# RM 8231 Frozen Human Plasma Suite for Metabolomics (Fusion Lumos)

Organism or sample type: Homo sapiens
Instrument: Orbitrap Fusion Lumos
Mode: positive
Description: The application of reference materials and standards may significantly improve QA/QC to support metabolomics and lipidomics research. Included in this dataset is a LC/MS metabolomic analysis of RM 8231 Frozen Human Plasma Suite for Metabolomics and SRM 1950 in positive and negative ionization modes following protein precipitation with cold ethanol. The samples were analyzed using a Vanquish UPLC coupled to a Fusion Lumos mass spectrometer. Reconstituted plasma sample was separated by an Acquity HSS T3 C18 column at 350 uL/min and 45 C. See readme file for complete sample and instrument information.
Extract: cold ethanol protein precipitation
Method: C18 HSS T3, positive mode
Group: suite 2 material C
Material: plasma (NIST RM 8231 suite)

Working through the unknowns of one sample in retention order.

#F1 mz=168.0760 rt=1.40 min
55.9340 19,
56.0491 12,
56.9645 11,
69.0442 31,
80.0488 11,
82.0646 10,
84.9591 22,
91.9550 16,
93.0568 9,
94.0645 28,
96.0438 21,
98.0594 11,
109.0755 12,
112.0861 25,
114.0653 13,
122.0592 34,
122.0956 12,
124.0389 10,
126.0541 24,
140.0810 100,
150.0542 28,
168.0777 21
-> Tentative composition C7H10N3O2+. (p = 0.74).
Annotated peaks: 140.0810 = C6H10N3O+ loss of CO; 126.0541 = C6H8NO2+ loss of CH2N2; 124.0389 = C6H6NO2+ loss of CH4N2; 114.0653 = C4H8N3O+ loss of C3H2O; 112.0861 = C5H10N3+ loss of C2O2; 109.0755 = C6H9N2+ loss of CHNO2; 98.0594 = C5H8NO+ loss of C2H2N2O; 96.0438 = C5H6NO+ loss of C2H4N2O; 94.0645 = C6H8N+ loss of CH2N2O2; 82.0646 = C5H8N+ loss of C2H2N2O2; 80.0488 = C5H6N+ loss of C2H4N2O2; 69.0442 = C3H5N2+ loss of C4H5NO2; 56.0491 = C3H6N+ loss of C4H4N2O2

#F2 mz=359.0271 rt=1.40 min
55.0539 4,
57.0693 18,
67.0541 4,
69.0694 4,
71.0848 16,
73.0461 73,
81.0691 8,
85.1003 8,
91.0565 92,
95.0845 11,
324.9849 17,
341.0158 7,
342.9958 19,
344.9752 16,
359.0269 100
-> Low-mass fragments fit 95.0845 C7H11+, 85.1003 C6H13+, 81.0691 C6H9+, 71.0848 C5H11+, 57.0693 C4H9+.

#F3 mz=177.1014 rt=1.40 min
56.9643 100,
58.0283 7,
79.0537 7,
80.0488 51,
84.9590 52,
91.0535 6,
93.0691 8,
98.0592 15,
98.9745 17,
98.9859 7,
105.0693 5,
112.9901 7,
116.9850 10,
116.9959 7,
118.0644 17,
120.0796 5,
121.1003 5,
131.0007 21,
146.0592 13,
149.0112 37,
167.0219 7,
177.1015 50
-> Ion formula C10H13N2O+; adduct and structure open. Much of the strong signal is not assigned to this ion.

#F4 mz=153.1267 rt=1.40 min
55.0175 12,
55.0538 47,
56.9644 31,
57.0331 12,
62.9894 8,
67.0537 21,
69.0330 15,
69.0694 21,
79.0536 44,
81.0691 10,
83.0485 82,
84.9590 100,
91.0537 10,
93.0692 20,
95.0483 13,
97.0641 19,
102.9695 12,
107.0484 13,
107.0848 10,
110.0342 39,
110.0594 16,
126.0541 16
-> C10H17O+; most likely C10H16O as [M+H]+. No structure assigned. (p = 0.72).
Ranked candidates for C10H16O [M+H]+: 2,4-Decadienal, CCCCCC=CC=CC=O, p=0.24; dec-1-en-4-yn-3-ol, C=CC(O)C#CCCCCC, p=0.05; other, p=0.71
Annotated peaks: 107.0848 = C8H11+ loss of C2H6O; 97.0641 = C6H9O+ loss of C4H8; 95.0483 = C6H7O+ loss of C4H10; 93.0692 = C7H9+ loss of C3H8O; 91.0537 = C7H7+ loss of C3H10O; 83.0485 = C5H7O+ loss of C5H10; 81.0691 = C6H9+ loss of C4H8O; 79.0536 = C6H7+ loss of C4H10O; 69.0694 = C5H9+ loss of C5H8O; 69.0330 = C4H5O+ loss of C6H12; 67.0537 = C5H7+ loss of C5H10O; 57.0331 = C3H5O+ loss of C7H12; 55.0538 = C4H7+ loss of C6H10O; 55.0175 = C3H3O+ loss of C7H14

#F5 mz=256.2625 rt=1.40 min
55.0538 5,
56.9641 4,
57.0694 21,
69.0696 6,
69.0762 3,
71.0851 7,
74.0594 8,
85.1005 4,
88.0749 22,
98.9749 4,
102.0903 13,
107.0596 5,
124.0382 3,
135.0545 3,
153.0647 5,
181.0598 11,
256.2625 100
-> Likely Palmitamide, CCCCCCCCCCCCCCCC(N)=O or a close isomer (C16H33NO, [M+H]+). Likely class: Fatty Acyls. (p = 0.74).
Ranked candidates for C16H33NO [M+H]+: Palmitamide, CCCCCCCCCCCCCCCC(N)=O, p=0.42; other, p=0.58
Annotated peaks: 256.2625 = precursor; 102.0903 = C5H12NO+ loss of C11H22; 88.0749 = C4H10NO+ loss of C12H24; 85.1005 = C6H13+ loss of C10H21NO; 74.0594 = C3H8NO+ loss of C13H26; 71.0851 = C5H11+ loss of C11H23NO; 69.0696 = C5H9+ loss of C11H25NO; 57.0694 = C4H9+ loss of C12H25NO; 55.0538 = C4H7+

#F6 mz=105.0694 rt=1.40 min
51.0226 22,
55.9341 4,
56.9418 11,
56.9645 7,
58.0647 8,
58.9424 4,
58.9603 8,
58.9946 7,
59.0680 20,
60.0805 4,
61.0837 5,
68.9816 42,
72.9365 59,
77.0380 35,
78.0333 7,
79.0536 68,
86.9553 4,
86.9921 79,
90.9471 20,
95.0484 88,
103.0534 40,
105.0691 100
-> Tentative composition C8H9+.

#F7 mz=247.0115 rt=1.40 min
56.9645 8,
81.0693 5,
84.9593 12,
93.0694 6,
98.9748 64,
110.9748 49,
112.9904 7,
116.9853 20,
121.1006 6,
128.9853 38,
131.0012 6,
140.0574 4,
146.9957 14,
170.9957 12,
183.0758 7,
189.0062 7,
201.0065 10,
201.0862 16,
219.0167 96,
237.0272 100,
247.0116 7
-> Reads as calcium adduct ion (CaC7H11O7+). (p = 0.86)

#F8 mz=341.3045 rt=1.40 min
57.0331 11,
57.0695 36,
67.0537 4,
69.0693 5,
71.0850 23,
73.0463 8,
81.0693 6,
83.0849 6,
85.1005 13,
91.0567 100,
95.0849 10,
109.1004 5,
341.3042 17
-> Ion formula C21H41O3+; adduct and structure open. Much of the strong signal is not assigned to this ion.

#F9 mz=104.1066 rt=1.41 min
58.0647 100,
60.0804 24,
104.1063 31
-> Tentatively Choline, C[N+](C)(C)CCO or a related isomer (C5H14NO, [M]+). Likely class: Organonitrogen compounds. (p = 0.62).
Ranked candidates for C5H14NO [M]+: Choline, C[N+](C)(C)CCO, p=0.46; other, p=0.54
Annotated peaks: 104.1063 = precursor; 60.0804 = C3H10N+ loss of C2H4O; 58.0647 = C3H8N+ loss of C2H6O

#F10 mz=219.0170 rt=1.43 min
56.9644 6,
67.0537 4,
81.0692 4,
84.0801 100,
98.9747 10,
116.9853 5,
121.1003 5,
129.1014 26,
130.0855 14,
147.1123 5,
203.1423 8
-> Not annotated.

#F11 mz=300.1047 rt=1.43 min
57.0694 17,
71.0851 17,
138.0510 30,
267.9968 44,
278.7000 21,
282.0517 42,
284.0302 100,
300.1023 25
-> Ion formula C11H19NNaO7+; adduct and structure open. This ion alone may not settle the call.

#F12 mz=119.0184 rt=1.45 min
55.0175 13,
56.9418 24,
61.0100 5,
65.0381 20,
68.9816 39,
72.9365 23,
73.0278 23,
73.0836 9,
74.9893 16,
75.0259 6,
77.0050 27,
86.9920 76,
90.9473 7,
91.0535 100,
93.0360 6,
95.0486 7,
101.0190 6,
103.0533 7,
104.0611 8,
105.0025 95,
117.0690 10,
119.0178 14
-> Reads as magnesium adduct ion (MgC2H7O4+). (p = 0.87)

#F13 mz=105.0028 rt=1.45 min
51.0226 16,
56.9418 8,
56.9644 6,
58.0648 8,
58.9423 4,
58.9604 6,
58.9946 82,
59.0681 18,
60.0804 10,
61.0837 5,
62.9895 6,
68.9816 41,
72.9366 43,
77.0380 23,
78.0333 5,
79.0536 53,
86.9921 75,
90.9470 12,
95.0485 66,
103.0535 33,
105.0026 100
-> Precursor loses H2O to 86.9921, 2 H2O to 68.9816.

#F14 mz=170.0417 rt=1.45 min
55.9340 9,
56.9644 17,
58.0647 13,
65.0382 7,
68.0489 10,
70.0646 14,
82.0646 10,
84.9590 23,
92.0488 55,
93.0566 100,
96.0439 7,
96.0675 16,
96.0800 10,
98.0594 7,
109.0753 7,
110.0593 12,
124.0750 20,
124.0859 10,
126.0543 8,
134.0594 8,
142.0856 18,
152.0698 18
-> Ion formula C5H9NNaO4+; adduct and structure open. This ion alone may not settle the call. Much of the strong signal is not assigned to this ion.

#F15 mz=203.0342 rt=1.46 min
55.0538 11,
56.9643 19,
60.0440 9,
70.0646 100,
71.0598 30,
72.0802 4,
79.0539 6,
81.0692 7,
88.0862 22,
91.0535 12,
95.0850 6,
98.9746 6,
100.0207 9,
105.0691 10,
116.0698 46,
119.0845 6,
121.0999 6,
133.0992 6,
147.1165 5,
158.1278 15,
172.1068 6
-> Low-mass fragments fit 71.0598 C3H7N2+, 70.0646 C4H8N+, 60.0440 C2H6NO+. Commonly read as 70.0646 (proline immonium), though other structures fit.

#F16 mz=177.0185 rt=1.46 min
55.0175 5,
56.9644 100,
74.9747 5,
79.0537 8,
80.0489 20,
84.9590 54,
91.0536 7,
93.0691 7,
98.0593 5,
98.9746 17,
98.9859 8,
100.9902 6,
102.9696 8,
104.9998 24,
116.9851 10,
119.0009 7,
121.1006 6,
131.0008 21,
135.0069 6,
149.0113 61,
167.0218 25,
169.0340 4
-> Reads as calcium adduct ion (CaC4H8N3ONa+). (p = 0.84)

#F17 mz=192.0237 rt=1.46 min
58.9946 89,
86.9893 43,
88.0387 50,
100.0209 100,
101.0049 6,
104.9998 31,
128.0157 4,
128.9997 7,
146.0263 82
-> Formula candidates: C6H11NO2PS+ (96% of fragment height).

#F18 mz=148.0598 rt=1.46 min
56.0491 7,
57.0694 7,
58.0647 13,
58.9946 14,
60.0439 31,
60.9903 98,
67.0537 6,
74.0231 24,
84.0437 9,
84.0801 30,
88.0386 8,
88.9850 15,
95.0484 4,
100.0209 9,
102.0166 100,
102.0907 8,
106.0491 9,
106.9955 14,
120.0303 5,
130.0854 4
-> C5H10NO4+; most likely C5H9NO4 as [M+H]+. No structure assigned. Much of the strong signal is not assigned to this ion.

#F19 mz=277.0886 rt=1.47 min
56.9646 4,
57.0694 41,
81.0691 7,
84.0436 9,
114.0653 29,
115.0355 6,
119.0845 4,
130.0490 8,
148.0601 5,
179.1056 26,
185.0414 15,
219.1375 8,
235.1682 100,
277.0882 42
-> C9H18NaO8+; most likely C9H18O8 as [M+Na]+. No structure assigned.

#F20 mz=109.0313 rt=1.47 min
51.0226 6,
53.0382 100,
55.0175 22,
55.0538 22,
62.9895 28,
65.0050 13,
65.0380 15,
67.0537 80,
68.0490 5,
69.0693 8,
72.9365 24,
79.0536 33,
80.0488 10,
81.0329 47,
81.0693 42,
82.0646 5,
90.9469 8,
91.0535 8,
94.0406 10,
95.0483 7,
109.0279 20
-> Precursor loses C2H6O to 62.9895.

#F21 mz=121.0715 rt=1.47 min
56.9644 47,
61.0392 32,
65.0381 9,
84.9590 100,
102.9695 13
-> Tentative composition C2H9N4O2+. This spectrum alone may not be enough to confirm it. Much of the strong signal is not assigned to this ion.

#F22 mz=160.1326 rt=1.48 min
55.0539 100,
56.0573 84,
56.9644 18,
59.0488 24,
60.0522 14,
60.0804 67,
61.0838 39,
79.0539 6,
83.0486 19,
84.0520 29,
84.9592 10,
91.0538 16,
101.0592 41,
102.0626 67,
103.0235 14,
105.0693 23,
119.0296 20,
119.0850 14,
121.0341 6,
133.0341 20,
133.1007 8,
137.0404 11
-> Ion formula C8H18NO2+; adduct and structure open. Much of the strong signal is not assigned to this ion.
